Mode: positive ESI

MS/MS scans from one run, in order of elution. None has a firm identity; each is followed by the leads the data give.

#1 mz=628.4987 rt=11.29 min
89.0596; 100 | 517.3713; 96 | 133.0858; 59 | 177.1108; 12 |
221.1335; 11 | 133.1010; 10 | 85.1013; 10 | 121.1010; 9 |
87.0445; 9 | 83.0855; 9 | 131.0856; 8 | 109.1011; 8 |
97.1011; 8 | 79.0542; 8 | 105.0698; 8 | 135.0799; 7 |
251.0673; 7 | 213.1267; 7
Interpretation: Likely formula C32H66O10 ([M+NH4]+, ion C32H70NO10+). Confidence 0.79.
Possible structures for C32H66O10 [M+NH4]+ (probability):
- CCCCCCCCCCCCCCOCCOCCOCCOCCOCCOCCOCCOCCOCCO (46%)
- other (54%)
Assigned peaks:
- 79.0542 = C6H7+
- 83.0855 = C6H11+
- 85.1013 = C6H13+
- 87.0445 = C4H7O2+
- 89.0596 = C4H9O2+
- 97.1011 = C7H13+
- 105.0698 = C8H9+
- 109.1011 = C8H13+
- 131.0856 = C10H11+
- 133.0858 = C6H13O3+
- 133.1010 = C10H13+
- 135.0799 = C9H11O+
- 213.1267 = C15H17O+

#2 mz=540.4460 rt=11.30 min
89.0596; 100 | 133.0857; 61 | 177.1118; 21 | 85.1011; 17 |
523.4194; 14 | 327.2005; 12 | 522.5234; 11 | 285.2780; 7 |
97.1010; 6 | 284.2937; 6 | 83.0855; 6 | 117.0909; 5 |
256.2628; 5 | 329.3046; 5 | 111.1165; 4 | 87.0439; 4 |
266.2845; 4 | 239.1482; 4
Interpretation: Tentatively CCCCCCCCCCCCCCOCCOCCOCCOCCOCCOCCOCCO or a related isomer (C28H58O8, [M+NH4]+). Confidence 0.52.
Possible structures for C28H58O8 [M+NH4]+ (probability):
- CCCCCCCCCCCCCCOCCOCCOCCOCCOCCOCCOCCO (52%)
- other (48%)
Assigned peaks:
- 83.0855 = C6H11+
- 85.1011 = C6H13+
- 97.1010 = C7H13+
- 111.1165 = C8H15+
- 117.0909 = C6H13O2+
- 256.2628 = C16H34NO+
- 284.2937 = C18H38NO+
- 285.2780 = C18H37O2+
- 327.2005 = C14H31O8+
- 523.4194 = C28H59O8+ loss of NH3

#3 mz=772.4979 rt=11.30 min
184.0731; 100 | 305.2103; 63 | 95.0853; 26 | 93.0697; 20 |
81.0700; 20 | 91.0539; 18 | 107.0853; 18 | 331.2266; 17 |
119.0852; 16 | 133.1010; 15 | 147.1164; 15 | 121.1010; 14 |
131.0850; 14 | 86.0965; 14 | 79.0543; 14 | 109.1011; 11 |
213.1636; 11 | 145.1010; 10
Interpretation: Low-mass fragments fit 147.1164 C11H15+, 145.1010 C11H13+, 133.1010 C10H13+, 131.0850 C10H11+, 119.0852 C9H11+, 109.1011 C8H13+, 107.0853 C8H11+, 95.0853 C7H11+, 93.0697 C7H9+, 91.0539 C7H7+, 86.0965 C5H12N+, 81.0700 C6H9+, 79.0543 C6H7+.

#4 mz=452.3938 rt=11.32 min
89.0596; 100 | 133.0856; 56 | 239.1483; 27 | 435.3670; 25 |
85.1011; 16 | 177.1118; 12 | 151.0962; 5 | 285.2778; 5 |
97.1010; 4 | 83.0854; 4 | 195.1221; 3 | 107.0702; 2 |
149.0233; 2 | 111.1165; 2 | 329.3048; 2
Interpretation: Tentatively CCCCCCCCCCCCCCOCCOCCOCCOCCOCCO or a related isomer (C24H50O6, [M+NH4]+). Likely class: Organooxygen compounds. Confidence 0.54.
Possible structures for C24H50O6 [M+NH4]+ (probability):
- CCCCCCCCCCCCCCOCCOCCOCCOCCOCCO (54%)
- other (46%)
Assigned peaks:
- 85.1011 = C6H13+
- 151.0962 = C6H15O4+
- 239.1483 = C10H23O6+
- 435.3670 = C24H51O6+ loss of NH3

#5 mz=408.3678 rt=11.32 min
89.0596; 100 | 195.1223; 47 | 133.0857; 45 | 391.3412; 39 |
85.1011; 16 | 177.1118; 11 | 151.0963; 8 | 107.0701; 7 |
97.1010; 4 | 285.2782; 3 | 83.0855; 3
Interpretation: Tentatively 2-[2-[2-(2-tetradecoxyethoxy)ethoxy]ethoxy]ethanol, CCCCCCCCCCCCCCOCCOCCOCCOCCO or a related isomer (C22H46O5, [M+NH4]+). Confidence 0.69.
Possible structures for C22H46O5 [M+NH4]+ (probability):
- 2-[2-[2-(2-tetradecoxyethoxy)ethoxy]ethoxy]ethanol, CCCCCCCCCCCCCCOCCOCCOCCOCCO (69%)
- other (31%)
Assigned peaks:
- 85.1011 = C6H13+
- 107.0701 = C4H11O3+
- 151.0963 = C6H15O4+
- 195.1223 = C8H19O5+
- 391.3412 = C22H47O5+ loss of NH3

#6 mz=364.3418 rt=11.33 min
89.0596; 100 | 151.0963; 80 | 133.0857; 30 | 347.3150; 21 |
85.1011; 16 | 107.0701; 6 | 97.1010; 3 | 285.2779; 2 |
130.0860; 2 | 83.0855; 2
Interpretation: Tentatively 2-[2-(2-tetradecoxyethoxy)ethoxy]ethanol, CCCCCCCCCCCCCCOCCOCCOCCO or a related isomer (C20H42O4, [M+NH4]+). Likely class: Organooxygen compounds. Confidence 0.61.
Possible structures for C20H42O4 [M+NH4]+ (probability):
- 2-[2-(2-tetradecoxyethoxy)ethoxy]ethanol, CCCCCCCCCCCCCCOCCOCCOCCO (61%)
- other (39%)
Assigned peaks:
- 85.1011 = C6H13+
- 107.0701 = C4H11O3+
- 151.0963 = C6H15O4+
- 347.3150 = C20H43O4+ loss of NH3

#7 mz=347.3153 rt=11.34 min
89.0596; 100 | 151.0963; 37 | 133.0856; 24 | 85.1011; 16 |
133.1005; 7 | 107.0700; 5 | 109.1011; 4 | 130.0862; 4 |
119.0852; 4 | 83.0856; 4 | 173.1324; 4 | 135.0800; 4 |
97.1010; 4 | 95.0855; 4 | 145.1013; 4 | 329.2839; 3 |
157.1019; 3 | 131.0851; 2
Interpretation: [M+H]+ of C20H42O4; probably 2-[2-(2-tetradecoxyethoxy)ethoxy]ethanol, CCCCCCCCCCCCCCOCCOCCOCCO or a near isomer. Confidence 0.71.
Possible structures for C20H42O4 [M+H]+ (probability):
- 2-[2-(2-tetradecoxyethoxy)ethoxy]ethanol, CCCCCCCCCCCCCCOCCOCCOCCO (71%)
- other (29%)
Assigned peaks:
- 85.1011 = C6H13+
- 107.0700 = C4H11O3+
- 109.1011 = C8H13+
- 119.0852 = C9H11+
- 133.1005 = C10H13+
- 151.0963 = C6H15O4+

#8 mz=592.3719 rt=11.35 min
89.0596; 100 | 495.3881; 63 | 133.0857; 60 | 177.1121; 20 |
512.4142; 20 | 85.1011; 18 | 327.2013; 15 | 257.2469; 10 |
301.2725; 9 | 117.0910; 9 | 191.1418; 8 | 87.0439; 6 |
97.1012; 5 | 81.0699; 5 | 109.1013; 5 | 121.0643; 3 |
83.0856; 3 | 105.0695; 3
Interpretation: Tentatively CCCCCCCCCCCCOCCOCCOCCOCCOCCOCCOCCOS(=O)(=O)O or a related isomer (C26H54O11S, [M+NH4]+). Confidence 0.56.
Possible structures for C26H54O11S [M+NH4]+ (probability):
- CCCCCCCCCCCCOCCOCCOCCOCCOCCOCCOCCOS(=O)(=O)O (56%)
- other (44%)
Assigned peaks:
- 81.0699 = C6H9+
- 85.1011 = C6H13+
- 87.0439 = C4H7O2+
- 89.0596 = C4H9O2+
- 97.1012 = C7H13+
- 109.1013 = C8H13+
- 117.0910 = C6H13O2+
- 133.0857 = C6H13O3+
- 177.1121 = C8H17O4+
- 191.1418 = C13H19O+
- 257.2469 = C16H33O2+
- 301.2725 = C18H37O3+
- 327.2013 = C14H31O8+
- 495.3881 = C26H55O8+ loss of H3NO3S

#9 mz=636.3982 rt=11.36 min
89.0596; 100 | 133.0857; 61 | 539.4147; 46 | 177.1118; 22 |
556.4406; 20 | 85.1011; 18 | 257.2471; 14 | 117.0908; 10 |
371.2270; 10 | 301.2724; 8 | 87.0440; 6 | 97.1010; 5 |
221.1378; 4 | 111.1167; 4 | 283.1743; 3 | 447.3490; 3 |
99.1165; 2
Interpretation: [M+NH4]+ of C28H58O12S; probably CCCCCCCCCCCCOCCOCCOCCOCCOCCOCCOCCOCCOS(=O)(=O)O or a near isomer. Likely class: Organic sulfuric acids and derivatives. Confidence 0.72.
Possible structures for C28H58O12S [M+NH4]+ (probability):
- CCCCCCCCCCCCOCCOCCOCCOCCOCCOCCOCCOCCOS(=O)(=O)O (72%)
- other (28%)
Assigned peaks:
- 85.1011 = C6H13+
- 87.0440 = C4H7O2+
- 89.0596 = C4H9O2+
- 97.1010 = C7H13+
- 111.1167 = C8H15+
- 117.0908 = C6H13O2+
- 133.0857 = C6H13O3+
- 177.1118 = C8H17O4+
- 221.1378 = C10H21O5+
- 257.2471 = C16H33O2+
- 301.2724 = C18H37O3+
- 371.2270 = C16H35O9+
- 539.4147 = C28H59O9+ loss of H3NO3S

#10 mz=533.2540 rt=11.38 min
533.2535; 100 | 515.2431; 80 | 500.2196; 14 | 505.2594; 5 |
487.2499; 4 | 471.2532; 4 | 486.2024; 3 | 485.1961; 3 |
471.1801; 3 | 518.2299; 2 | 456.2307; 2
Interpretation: Likely formula C33H32N4O3 ([M+H]+, ion C33H33N4O3+). Likely class: Tetrapyrroles and derivatives. Confidence 0.81.
Assigned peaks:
- 471.2532 = C32H31N4+ loss of CH2O3
- 487.2499 = C32H31N4O+ loss of CH2O2
- 500.2196 = C32H28N4O2+•
- 505.2594 = C32H33N4O2+ loss of CO
- 515.2431 = C33H31N4O2+ loss of H2O
- 533.2535 = C33H33N4O3+ (precursor)

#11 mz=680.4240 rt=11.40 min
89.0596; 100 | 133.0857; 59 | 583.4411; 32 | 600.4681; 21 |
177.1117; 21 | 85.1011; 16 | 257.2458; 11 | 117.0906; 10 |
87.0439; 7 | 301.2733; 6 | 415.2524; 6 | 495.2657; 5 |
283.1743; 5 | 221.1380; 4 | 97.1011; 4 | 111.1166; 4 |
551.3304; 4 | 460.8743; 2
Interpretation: Tentatively CCCCCCCCCCCCOCCOCCOCCOCCOCCOCCOCCOCCOCCOS(=O)(=O)O or a related isomer (C30H62O13S, [M+NH4]+). Confidence 0.59.
Possible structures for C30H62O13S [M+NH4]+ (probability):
- CCCCCCCCCCCCOCCOCCOCCOCCOCCOCCOCCOCCOCCOS(=O)(=O)O (59%)
- other (41%)
Assigned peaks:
- 85.1011 = C6H13+
- 87.0439 = C4H7O2+
- 89.0596 = C4H9O2+
- 117.0906 = C6H13O2+
- 133.0857 = C6H13O3+
- 177.1117 = C8H17O4+
- 221.1380 = C10H21O5+
- 283.1743 = C12H27O7+
- 301.2733 = C18H37O3+
- 415.2524 = C18H39O10+
- 583.4411 = C30H63O10+ loss of H3NO3S

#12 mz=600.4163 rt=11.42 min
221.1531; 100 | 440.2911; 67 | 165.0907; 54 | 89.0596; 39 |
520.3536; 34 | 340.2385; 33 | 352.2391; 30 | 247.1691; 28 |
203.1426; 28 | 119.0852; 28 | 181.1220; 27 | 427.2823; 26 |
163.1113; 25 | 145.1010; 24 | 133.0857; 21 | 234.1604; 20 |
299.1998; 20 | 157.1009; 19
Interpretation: Low-mass fragments fit 163.1113 C11H15O+, 157.1009 C12H13+, 145.1010 C11H13+, 133.0857 C6H13O3+, 119.0852 C9H11+, 89.0596 C4H9O2+.

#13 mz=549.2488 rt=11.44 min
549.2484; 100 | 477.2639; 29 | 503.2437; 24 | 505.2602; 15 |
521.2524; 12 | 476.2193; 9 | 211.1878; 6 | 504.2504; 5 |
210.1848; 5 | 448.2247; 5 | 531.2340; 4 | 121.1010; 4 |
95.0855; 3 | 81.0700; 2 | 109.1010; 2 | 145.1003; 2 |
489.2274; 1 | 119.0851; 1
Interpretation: Tentative composition C33H33N4O4+. Confidence 0.58.
Possible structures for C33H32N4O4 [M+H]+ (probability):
- C=Cc1c(C)c2cc3nc4c5c6[nH]c(cc7nc(cc1[nH]2)C(C)=C7CC)c(C)c6C(=O)OC5(O)C(=O)CCC4C3C (9%)
- C=CC1=C(C)c2cc3[nH]c(c4c5[nH]c(cc6nc(cc1n2)C(C)=C6CC)c(C)c5C(=O)OC4=O)C(CCC=O)C3C (in silico) (5%)
- other (86%)
Assigned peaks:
- 81.0700 = C6H9+
- 95.0855 = C7H11+
- 109.1010 = C8H13+
- 119.0851 = C9H11+
- 145.1003 = C11H13+
- 477.2639 = C31H33N4O+ loss of C2O3
- 489.2274 = C31H29N4O2+ loss of C2H4O2
- 503.2437 = C32H31N4O2+ loss of CH2O2
- 504.2504 = C32H32N4O2+•
- 505.2602 = C32H33N4O2+ loss of CO2
- 521.2524 = C32H33N4O3+ loss of CO
- 549.2484 = C33H33N4O4+ (precursor)

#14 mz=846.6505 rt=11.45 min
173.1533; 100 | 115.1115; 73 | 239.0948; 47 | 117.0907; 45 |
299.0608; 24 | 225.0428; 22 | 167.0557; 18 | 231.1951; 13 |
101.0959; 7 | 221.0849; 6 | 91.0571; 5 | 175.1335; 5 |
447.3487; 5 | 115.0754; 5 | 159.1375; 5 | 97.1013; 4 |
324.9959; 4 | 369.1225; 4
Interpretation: Likely formula C43H88O14 ([M+NH4]+, ion C43H92NO14+). Confidence 0.80.
Possible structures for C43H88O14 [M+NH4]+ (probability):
- CCCCOCC(C)OCC(C)OCC(C)OCC(C)OCC(C)OCC(C)OCC(C)OCC(C)OCC(C)OCC(C)OCC(C)OCC(C)OCC(C)O (in silico) (17%)
- CCCCOC(C)COC(C)COC(C)COC(C)COC(C)COC(C)COC(C)COC(C)COC(C)COC(C)COC(C)COC(C)COC(C)CO (9%)
- other (74%)
Assigned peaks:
- 97.1013 = C7H13+
- 101.0959 = C6H13O+
- 115.0754 = C6H11O2+
- 115.1115 = C7H15O+
- 117.0907 = C6H13O2+
- 159.1375 = C9H19O2+
- 167.0557 = C5H11O6+
- 173.1533 = C10H21O2+
- 175.1335 = C9H19O3+
- 231.1951 = C13H27O3+
- 299.0608 = C9H15O11+

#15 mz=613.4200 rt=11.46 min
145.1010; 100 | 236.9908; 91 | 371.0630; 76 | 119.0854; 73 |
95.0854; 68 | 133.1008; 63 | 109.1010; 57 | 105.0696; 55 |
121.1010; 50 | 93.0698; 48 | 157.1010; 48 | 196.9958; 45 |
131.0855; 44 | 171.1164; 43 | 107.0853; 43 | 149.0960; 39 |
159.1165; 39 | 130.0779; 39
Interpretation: Low-mass fragments fit 171.1164 C13H15+, 159.1165 C12H15+, 157.1010 C12H13+, 149.0960 C10H13O+, 145.1010 C11H13+, 133.1008 C10H13+, 131.0855 C10H11+, 119.0854 C9H11+, 109.1010 C8H13+, 107.0853 C8H11+, 105.0696 C8H9+, 95.0854 C7H11+, 93.0698 C7H9+.

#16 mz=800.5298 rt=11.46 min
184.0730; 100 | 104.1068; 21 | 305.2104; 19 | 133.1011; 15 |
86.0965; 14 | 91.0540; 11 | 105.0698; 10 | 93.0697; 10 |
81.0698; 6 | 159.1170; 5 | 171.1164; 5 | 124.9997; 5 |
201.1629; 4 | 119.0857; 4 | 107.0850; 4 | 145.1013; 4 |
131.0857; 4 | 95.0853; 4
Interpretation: Low-mass fragments fit 133.1011 C10H13+, 105.0698 C8H9+, 104.1068 C5H14NO+, 93.0697 C7H9+, 91.0540 C7H7+, 86.0965 C5H12N+, 81.0698 C6H9+.

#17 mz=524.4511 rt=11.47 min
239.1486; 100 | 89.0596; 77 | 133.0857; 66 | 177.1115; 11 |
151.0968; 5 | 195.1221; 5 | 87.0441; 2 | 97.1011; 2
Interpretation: Likely formula C28H58O7 ([M+NH4]+, ion C28H62NO7+). Confidence 0.78.
Possible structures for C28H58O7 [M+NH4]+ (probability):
- CCCCCCCCCCCCCCCCOCCOCCOCCOCCOCCOCCO (24%)
- CCCCCCCCCCCCCCCCC(O)COCCOCCOCCOCCOCCO (in silico) (3%)
- other (73%)
Assigned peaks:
- 151.0968 = C6H15O4+
- 195.1221 = C8H19O5+
- 239.1486 = C10H23O6+

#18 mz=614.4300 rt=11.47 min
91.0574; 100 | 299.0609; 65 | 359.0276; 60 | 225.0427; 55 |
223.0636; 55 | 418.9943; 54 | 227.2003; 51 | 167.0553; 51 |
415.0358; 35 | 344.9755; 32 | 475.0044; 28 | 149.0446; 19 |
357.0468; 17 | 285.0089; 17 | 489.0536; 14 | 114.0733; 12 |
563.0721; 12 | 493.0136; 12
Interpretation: Unassigned.

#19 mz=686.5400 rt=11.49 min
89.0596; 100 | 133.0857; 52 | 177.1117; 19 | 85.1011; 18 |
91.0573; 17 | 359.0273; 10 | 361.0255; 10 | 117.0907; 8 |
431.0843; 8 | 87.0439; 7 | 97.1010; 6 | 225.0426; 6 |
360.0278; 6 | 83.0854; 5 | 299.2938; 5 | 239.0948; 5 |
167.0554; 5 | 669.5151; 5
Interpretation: Tentatively CCCCCCCCCCCCCCCOCCOCCOCCOCCOCCOCCOCCOCCOCCOCCO or a related isomer (C35H72O11, [M+NH4]+). Confidence 0.60.
Possible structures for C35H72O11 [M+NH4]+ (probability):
- CCCCCCCCCCCCCCCOCCOCCOCCOCCOCCOCCOCCOCCOCCOCCO (60%)
- other (40%)
Assigned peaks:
- 83.0854 = C6H11+
- 85.1011 = C6H13+
- 87.0439 = C4H7O2+
- 89.0596 = C4H9O2+
- 97.1010 = C7H13+
- 117.0907 = C6H13O2+
- 133.0857 = C6H13O3+
- 167.0554 = C5H11O6+
- 177.1117 = C8H17O4+
- 299.2938 = C19H39O2+
- 669.5151 = C35H73O11+ loss of NH3

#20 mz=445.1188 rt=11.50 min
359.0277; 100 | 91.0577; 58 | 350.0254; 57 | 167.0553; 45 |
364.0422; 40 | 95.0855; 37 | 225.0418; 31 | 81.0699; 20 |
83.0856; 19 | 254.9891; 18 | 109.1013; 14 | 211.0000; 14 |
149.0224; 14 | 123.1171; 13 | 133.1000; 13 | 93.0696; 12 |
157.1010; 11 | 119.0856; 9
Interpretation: Tentative composition C20H26KN2O5S+. Confidence 0.52.
Assigned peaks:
- 81.0699 = C6H9+
- 83.0856 = C6H11+
- 91.0577 = C4H11S+
- 93.0696 = C7H9+
- 95.0855 = C7H11+
- 109.1013 = C8H13+
- 119.0856 = C9H11+
- 123.1171 = C9H15+
- 133.1000 = C10H13+
- 149.0224 = C8H5O3+
- 157.1010 = C12H13+
- 211.0000 = C7H8KO5+
- 225.0418 = C11H10KN2O+
- 350.0254 = C17H13KNO3S+ loss of C3H13NO2

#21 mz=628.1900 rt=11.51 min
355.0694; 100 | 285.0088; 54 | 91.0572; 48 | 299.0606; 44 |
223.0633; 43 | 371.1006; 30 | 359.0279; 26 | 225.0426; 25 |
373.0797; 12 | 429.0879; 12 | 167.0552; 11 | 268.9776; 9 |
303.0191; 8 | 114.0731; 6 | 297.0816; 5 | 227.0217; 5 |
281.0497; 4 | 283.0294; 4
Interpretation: Likely siloxane background ion. Confidence 0.95.

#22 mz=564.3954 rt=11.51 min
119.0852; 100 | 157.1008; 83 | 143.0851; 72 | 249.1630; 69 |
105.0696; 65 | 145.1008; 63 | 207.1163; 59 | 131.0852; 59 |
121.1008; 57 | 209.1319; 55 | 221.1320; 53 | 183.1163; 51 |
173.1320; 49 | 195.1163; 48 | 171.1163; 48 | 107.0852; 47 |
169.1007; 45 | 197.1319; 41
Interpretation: Low-mass fragments fit 173.1320 C13H17+, 171.1163 C13H15+, 169.1007 C13H13+, 157.1008 C12H13+, 145.1008 C11H13+, 143.0851 C11H11+, 131.0852 C10H11+, 119.0852 C9H11+, 107.0852 C8H11+, 105.0696 C8H9+.

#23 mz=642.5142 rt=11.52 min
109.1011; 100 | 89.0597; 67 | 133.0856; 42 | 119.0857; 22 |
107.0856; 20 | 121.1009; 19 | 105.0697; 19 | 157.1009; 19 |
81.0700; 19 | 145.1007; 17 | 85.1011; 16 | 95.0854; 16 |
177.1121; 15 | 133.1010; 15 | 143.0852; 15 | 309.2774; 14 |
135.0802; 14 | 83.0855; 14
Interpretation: Likely formula C33H68O10 ([M+NH4]+, ion C33H72NO10+). Likely class: Organooxygen compounds. This scan alone may not settle the call. Confidence 0.92.
Possible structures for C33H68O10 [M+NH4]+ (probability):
- CCCCCCCCCCCCCCCOCCOCCOCCOCCOCCOCCOCCOCCOCCO (46%)
- other (54%)
Assigned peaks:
- 81.0700 = C6H9+
- 83.0855 = C6H11+
- 85.1011 = C6H13+
- 89.0597 = C4H9O2+
- 95.0854 = C7H11+
- 105.0697 = C8H9+
- 107.0856 = C8H11+
- 109.1011 = C8H13+
- 119.0857 = C9H11+
- 133.0856 = C6H13O3+
- 133.1010 = C10H13+
- 135.0802 = C9H11O+
- 143.0852 = C11H11+
- 145.1007 = C11H13+
- 157.1009 = C12H13+
- 177.1121 = C8H17O4+
- 309.2774 = C20H37O2+

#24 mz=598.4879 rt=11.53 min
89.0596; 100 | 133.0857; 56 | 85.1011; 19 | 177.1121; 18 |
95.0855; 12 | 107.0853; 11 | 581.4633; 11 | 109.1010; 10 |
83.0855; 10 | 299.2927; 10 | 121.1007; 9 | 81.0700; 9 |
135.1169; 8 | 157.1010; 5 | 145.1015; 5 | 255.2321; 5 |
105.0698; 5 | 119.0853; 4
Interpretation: Tentatively CCCCCCCCCCCCCCCOCCOCCOCCOCCOCCOCCOCCOCCO or a related isomer (C31H64O9, [M+NH4]+). Likely class: Organooxygen compounds. Confidence 0.51.
Possible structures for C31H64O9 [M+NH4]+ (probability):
- CCCCCCCCCCCCCCCOCCOCCOCCOCCOCCOCCOCCOCCO (35%)
- other (65%)
Assigned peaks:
- 81.0700 = C6H9+
- 83.0855 = C6H11+
- 85.1011 = C6H13+
- 95.0855 = C7H11+
- 105.0698 = C8H9+
- 107.0853 = C8H11+
- 109.1010 = C8H13+
- 119.0853 = C9H11+
- 135.1169 = C10H15+
- 145.1015 = C11H13+
- 157.1010 = C12H13+
- 255.2321 = C16H31O2+
- 299.2927 = C19H39O2+
- 581.4633 = C31H65O9+ loss of NH3

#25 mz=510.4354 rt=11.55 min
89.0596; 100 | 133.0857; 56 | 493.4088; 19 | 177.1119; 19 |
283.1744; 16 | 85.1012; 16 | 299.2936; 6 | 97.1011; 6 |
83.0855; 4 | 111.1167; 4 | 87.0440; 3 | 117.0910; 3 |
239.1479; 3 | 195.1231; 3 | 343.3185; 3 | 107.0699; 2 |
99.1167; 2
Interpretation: Tentatively CCCCCCCCCCCCCCCOCCOCCOCCOCCOCCOCCO or a related isomer (C27H56O7, [M+NH4]+). Likely class: Organooxygen compounds. Confidence 0.50.
Possible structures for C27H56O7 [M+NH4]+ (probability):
- CCCCCCCCCCCCCCCOCCOCCOCCOCCOCCOCCO (50%)
- other (50%)
Assigned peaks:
- 83.0855 = C6H11+
- 85.1012 = C6H13+
- 97.1011 = C7H13+
- 283.1744 = C12H27O7+
- 493.4088 = C27H57O7+ loss of NH3
